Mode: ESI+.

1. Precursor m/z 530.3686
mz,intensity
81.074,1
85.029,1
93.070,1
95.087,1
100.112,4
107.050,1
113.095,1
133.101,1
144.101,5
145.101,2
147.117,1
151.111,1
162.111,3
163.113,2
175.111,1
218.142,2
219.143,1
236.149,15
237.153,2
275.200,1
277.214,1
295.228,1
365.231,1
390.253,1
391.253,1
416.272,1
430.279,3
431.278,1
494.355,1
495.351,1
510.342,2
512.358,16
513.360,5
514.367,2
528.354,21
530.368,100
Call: Mass differences fit H2O to 512.358. Small ions: 145.101 C11H13+, 100.112 C6H14N+, 85.029 C4H5O2+. RT 5.1 min.

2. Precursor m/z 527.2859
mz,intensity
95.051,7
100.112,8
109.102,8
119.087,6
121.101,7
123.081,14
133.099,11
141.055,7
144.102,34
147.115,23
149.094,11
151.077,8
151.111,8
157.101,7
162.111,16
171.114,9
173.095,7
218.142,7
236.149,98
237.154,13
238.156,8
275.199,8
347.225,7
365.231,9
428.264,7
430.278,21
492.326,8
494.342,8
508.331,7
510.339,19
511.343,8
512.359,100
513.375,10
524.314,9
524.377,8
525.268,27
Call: Small ions: 157.101 C12H13+, 144.102 C7H14NO2+, 141.055 C7H9O3+, 123.081 C8H11O+, 121.101 C9H13+, 100.112 C6H14N+. RT 5.2 min.

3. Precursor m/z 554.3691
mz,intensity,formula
100.111,2,C6H14N+
116.107,1,C6H14NO+
131.093,2,
144.103,4,C7H14NO2+
160.098,2,
162.111,1,
218.138,3,C10H20NO4+
234.137,1,
236.149,11,C10H22NO5+
237.154,2,
289.142,1,C17H21O4+
290.161,9,
291.162,1,
304.176,3,C14H26NO6+
344.208,7,C17H30NO6+
345.212,1,
384.243,3,
386.252,2,C20H36NO6+
449.287,6,
450.291,1,
451.307,2,C26H43O6+
454.278,2,C24H40NO7+
495.289,1,
513.219,2,
518.349,10,C30H48NO6+ loss of 2 H2O
519.352,3,
520.359,3,
534.339,3,
535.344,2,
536.360,20,C30H50NO7+ loss of H2O
537.363,10,
538.370,5,
539.381,1,
540.354,2,C29H50NO8+ loss of CH2
552.355,15,
554.369,100,C30H52NO8+ precursor
Call: Ion formula probably C30H52NO8+. RT 5.3 min.

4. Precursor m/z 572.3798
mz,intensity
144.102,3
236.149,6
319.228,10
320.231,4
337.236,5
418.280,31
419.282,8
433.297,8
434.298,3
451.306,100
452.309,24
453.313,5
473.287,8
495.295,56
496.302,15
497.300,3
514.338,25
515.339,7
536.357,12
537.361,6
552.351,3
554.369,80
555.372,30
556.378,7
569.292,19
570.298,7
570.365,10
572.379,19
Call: Mass differences fit H2O to 554.369, 2 H2O to 536.357. RT 5.3 min.

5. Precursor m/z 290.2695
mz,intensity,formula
88.077,18,
118.086,7,C5H12NO2+
147.117,4,
161.097,5,
242.248,100,C15H32NO+ loss of CH4O2
243.251,14,
272.264,4,
290.269,51,C16H36NO3+ precursor
Call: Ion formula probably C16H36NO3+. RT 5.4 min.
Structure candidates for C16H36NO3 [M]+, most likely first: dodecyl-hydroxy-bis(2-hydroxyethyl)azanium, CCCCCCCCCCCC[N+](O)(CCO)CCO (43%) | not listed (57%)

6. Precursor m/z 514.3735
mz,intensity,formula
100.113,2,
144.102,4,C7H14NO2+
162.113,2,
236.149,15,C10H22NO5+
237.152,2,
494.348,10,
495.352,4,
496.364,100,C28H50NO6+ loss of H2O
497.367,33,
498.368,6,
512.354,2,
514.375,8,C28H52NO7+ precursor
Call: Ion formula probably C28H52NO7+. RT 5.5 min.

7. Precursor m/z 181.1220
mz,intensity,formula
77.040,9,
79.055,28,
81.070,19,C6H9+
91.054,41,C7H7+ loss of C4H10O2
92.059,10,
93.071,50,
95.087,14,
105.070,44,C8H9+ loss of C3H8O2
106.077,7,
107.086,100,C8H11+ loss of C3H6O2
108.087,6,
109.064,5,C7H9O+ loss of C4H8O
109.101,6,C8H13+ loss of C3H4O2
111.043,8,
115.055,7,C9H7+ loss of C2H10O2
119.086,13,C9H11+ loss of C2H6O2
121.065,20,C8H9O+ loss of C3H8O
121.102,35,C9H13+ loss of C2H4O2
122.069,7,
123.081,11,C8H11O+ loss of C3H6O
128.063,9,
130.077,14,C10H10+•
133.076,6,
135.117,67,C10H15+ loss of CH2O2
136.120,13,
139.075,14,C8H11O2+ loss of C3H6
145.101,21,C11H13+ loss of 2 H2O
148.091,6,
153.125,7,
163.112,47,C11H15O+ loss of H2O
164.115,9,
181.122,42,C11H17O2+ precursor
Call: Likely Dihydroactinidiolide, CC1(C)CCCC2(C)OC(=O)C=C12 (C11H16O2, [M+H]+). Likely class: Benzofurans. RT 5.5 min.
Structure candidates for C11H16O2 [M+H]+, most likely first: Dihydroactinidiolide, CC1(C)CCCC2(C)OC(=O)C=C12 (80%) | not listed (20%)

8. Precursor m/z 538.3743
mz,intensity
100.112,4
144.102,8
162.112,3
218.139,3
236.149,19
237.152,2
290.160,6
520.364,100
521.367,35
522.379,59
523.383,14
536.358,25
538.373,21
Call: Mass differences fit H2O to 520.364. Small ions: 144.102 C7H14NO2+. RT 5.7 min.

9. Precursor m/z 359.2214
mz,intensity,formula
81.070,5,C6H9+
105.070,18,C8H9+
109.101,100,C8H13+
110.105,11,
127.111,13,C8H15O+
128.062,7,
133.101,27,C10H13+
137.097,10,
143.086,19,C11H11+
146.073,17,C10H10O+•
147.081,8,C10H11O+
161.096,41,C11H13O+
174.066,10,
189.090,17,
323.206,6,
357.203,12,
Call: C22H31O4+; most likely C22H30O4 as [M+H]+. No structure assigned. RT 5.8 min.

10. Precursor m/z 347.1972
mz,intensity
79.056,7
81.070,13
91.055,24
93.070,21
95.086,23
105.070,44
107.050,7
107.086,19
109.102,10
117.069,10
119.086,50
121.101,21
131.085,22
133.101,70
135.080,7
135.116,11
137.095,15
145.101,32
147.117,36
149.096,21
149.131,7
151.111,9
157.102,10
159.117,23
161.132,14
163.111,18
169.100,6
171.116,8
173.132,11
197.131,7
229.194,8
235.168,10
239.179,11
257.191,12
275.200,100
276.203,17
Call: Small ions: 173.132 C13H17+, 161.132 C12H17+, 159.117 C12H15+, 149.096 C10H13O+, 147.117 C11H15+, 145.101 C11H13+, 133.101 C10H13+, 131.085 C10H11+, 121.101 C9H13+, 119.086 C9H11+, 117.069 C9H9+, 109.102 C8H13+, 107.086 C8H11+, 105.070 C8H9+, 95.086 C7H11+, 93.070 C7H9+, 81.070 C6H9+. Candidate ion formulas, none certain: C19H27N2O4+ (91% of fragment height). RT 5.9 min.

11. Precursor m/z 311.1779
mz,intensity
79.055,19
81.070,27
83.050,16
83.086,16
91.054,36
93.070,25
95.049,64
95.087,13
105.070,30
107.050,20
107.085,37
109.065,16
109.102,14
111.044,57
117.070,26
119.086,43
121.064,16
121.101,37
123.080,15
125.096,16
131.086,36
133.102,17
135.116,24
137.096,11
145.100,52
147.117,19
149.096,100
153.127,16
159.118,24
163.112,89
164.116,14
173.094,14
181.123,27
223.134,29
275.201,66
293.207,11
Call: Mass differences fit HCl to 275.201. Small ions: 163.112 C11H15O+, 153.127 C10H17O+, 147.117 C11H15+, 145.100 C11H13+, 137.096 C9H13O+, 135.116 C10H15+, 131.086 C10H11+, 125.096 C8H13O+, 121.101 C9H13+, 119.086 C9H11+, 117.070 C9H9+, 111.044 C6H7O2+, 109.065 C7H9O+, 107.085 C8H11+, 107.050 C7H7O+, 105.070 C8H9+, 95.049 C6H7O+, 93.070 C7H9+, 91.054 C7H7+, 83.050 C5H7O+, 81.070 C6H9+, 79.055 C6H7+. Possible markers: 91.054 (benzyl or tropylium). RT 5.9 min.

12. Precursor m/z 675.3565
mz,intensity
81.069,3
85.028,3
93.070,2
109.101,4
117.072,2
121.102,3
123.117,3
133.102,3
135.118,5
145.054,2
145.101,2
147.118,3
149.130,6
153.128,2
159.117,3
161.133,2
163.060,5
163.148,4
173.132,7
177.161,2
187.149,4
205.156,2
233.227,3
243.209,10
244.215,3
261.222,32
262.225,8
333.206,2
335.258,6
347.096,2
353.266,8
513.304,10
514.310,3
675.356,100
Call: Mass differences fit C6H10O5 to 513.304. Small ions: 173.132 C13H17+, 163.148 C12H19+, 161.133 C12H17+, 159.117 C12H15+, 145.101 C11H13+, 123.117 C9H15+, 109.101 C8H13+, 93.070 C7H9+, 85.028 C4H5O2+. RT 6.1 min.

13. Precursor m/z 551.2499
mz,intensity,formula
149.022,8,
230.994,16,C6H8NaO6S+
249.005,8,C8H9O7S+
285.243,5,C17H33O3+
325.234,100,C17H34NaO4+
326.237,15,
341.050,16,C9H18NaO10S+
548.393,7,
549.278,6,
549.385,7,
Call: Probably SQMG 14:0, C23H44O11S, as [M+Na]+. RT 6.4 min.

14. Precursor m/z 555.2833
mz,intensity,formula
81.070,11,C6H9+
95.085,11,C7H11+
97.100,6,
109.102,10,
121.101,20,C9H13+
123.116,15,C9H15+
135.117,22,C10H15+
137.131,10,C10H17+
149.131,13,
153.128,5,
163.148,8,C12H19+
219.212,61,C16H27+
220.212,11,
237.221,100,C16H29O+
238.224,26,
255.230,8,
291.196,4,C18H27O3+
311.258,93,C19H35O3+
312.263,11,
329.271,13,
363.185,5,
553.384,9,
Call: C25H47O11S+; most likely C25H46O11S as [M+H]+. No structure assigned. Likely class: Glycerolipids. RT 6.6 min.

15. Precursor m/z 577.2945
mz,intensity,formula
199.020,2,
230.992,2,
243.137,1,C16H19O2+
249.004,3,
313.177,1,C18H26NaO3+
341.054,3,
351.249,31,C19H36NaO4+
352.253,8,
353.255,2,
393.258,2,
401.266,16,C23H38NaO4+
402.270,8,
419.314,1,
443.275,4,C25H40NaO5+
577.298,100,C29H46NaO10+ precursor
Call: C29H46NaO10+; most likely C29H46O10 as [M+Na]+. No structure assigned. RT 6.7 min.

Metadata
Organism or sample type: Sargassum
Acquired on: maXis
Preparation in this study: 50% methanol/water extracts of dried seaweed; LC-MS/MS on a Bruker maXis qTOF.
Extract: 50% methanol/water
Material: seaweed thallus
Title: Macroalgae samples from Kona, HI
Tags: seaweed, macroalgae
Repository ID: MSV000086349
